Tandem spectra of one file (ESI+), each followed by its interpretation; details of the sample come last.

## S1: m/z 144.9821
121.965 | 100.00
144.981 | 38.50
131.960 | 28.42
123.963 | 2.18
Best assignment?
Reads as inorganic or metal-containing ion. Estimated probability 0.80. RT 619 s.

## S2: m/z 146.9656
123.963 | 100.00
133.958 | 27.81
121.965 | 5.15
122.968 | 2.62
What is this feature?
Reads as inorganic or metal-containing ion. Estimated probability 0.80. RT 628 s.

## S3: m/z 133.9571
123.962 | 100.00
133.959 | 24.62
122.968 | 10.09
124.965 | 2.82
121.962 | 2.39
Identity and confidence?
Reads as inorganic or metal-containing ion. This scan alone may not settle the call. Estimated probability 0.60. RT 617 s.

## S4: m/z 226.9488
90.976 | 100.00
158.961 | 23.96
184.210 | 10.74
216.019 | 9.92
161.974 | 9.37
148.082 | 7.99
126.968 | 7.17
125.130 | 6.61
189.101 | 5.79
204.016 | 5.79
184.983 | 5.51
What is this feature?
Reads as inorganic or metal-containing ion. Estimated probability 0.80. RT 616 s.

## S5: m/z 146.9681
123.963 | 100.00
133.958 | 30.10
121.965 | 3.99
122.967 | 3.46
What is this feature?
Reads as inorganic or metal-containing ion. Estimated probability 0.80. RT 625 s.

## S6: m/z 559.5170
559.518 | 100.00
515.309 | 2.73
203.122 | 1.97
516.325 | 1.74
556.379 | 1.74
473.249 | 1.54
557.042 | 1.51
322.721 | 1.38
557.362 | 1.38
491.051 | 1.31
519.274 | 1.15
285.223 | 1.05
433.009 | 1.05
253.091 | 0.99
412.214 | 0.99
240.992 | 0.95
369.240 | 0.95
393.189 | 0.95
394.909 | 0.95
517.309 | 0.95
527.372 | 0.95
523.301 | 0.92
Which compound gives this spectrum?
Best ion formula, uncertain: C34H68N2NaO2+. Another ion of the same compound would help confirm this. RT 627 s.

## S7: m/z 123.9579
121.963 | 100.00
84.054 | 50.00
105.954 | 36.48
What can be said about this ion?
Reads as inorganic or metal-containing ion. This scan alone may not settle the call. Estimated probability 0.60. RT 625 s.

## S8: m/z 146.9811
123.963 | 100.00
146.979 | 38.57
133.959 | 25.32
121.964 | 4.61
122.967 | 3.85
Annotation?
Reads as inorganic or metal-containing ion. Estimated probability 0.80. RT 618 s.

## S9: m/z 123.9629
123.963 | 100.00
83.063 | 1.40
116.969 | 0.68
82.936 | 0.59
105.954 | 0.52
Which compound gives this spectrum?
Reads as inorganic or metal-containing ion. This scan alone may not settle the call. Estimated probability 0.67. RT 622 s.

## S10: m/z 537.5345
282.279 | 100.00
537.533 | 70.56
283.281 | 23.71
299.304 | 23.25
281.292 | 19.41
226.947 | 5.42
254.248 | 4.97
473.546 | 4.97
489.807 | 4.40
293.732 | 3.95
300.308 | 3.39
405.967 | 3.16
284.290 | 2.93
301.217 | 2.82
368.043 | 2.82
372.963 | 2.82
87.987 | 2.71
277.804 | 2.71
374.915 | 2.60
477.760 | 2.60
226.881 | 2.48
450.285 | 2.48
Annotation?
Ion C34H69N2O2+, likely [M+H]+ of C34H68N2O2; structure open. This scan alone may not settle the call. Estimated probability 0.93. RT 627 s.
Possible structures for C34H68N2O2 [M+H]+ (probability): N-[2-(hexadecanoylamino)ethyl]hexadecanamide, CCCCCCCCCCCCCCCC(=O)NCCNC(=O)CCCCCCCCCCCCCCC, p=45% | other, p=55%

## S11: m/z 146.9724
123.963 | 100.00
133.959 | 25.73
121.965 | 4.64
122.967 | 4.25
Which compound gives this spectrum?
Reads as inorganic or metal-containing ion. Estimated probability 0.80. RT 616 s.

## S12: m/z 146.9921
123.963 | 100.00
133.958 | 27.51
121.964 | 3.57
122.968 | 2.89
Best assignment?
Reads as inorganic or metal-containing ion. Estimated probability 0.80. RT 620 s.

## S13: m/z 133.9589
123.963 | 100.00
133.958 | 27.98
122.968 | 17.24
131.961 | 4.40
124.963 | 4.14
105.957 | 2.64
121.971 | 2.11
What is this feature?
Reads as inorganic or metal-containing ion. Estimated probability 0.80. RT 614 s.

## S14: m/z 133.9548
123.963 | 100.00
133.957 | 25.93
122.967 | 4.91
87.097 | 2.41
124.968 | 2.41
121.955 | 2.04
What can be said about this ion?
Reads as inorganic or metal-containing ion. Estimated probability 0.80. RT 624 s.

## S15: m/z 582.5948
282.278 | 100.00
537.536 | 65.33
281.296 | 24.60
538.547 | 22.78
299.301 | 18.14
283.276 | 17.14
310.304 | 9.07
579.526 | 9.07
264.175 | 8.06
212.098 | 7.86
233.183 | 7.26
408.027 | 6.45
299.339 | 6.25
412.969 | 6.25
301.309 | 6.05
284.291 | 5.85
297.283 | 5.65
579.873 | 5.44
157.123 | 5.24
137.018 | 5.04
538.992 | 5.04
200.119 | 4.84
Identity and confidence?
Best ion formula, uncertain: C36H76N3O2+. This scan alone may not settle the call. Estimated probability 0.68. RT 630 s.
Possible structures for C36H72N2O2 [M+NH4]+ (probability): N-[2-(hexadecanoylamino)ethyl]octadecanamide, CCCCCCCCCCCCCCCCCC(=O)NCCNC(=O)CCCCCCCCCCCCCCC, p=30% | other, p=70%

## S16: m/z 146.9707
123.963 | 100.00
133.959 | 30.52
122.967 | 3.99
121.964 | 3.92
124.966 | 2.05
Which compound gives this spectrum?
Reads as inorganic or metal-containing ion. Estimated probability 0.80. RT 624 s.

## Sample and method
Source: Homo sapiens
Acquired on: maXis
Study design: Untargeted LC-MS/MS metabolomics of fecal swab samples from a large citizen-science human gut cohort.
Clinical group: healthy
Extract: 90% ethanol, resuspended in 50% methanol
Material: feces
Project: AmericanGut3K dataset
MassIVE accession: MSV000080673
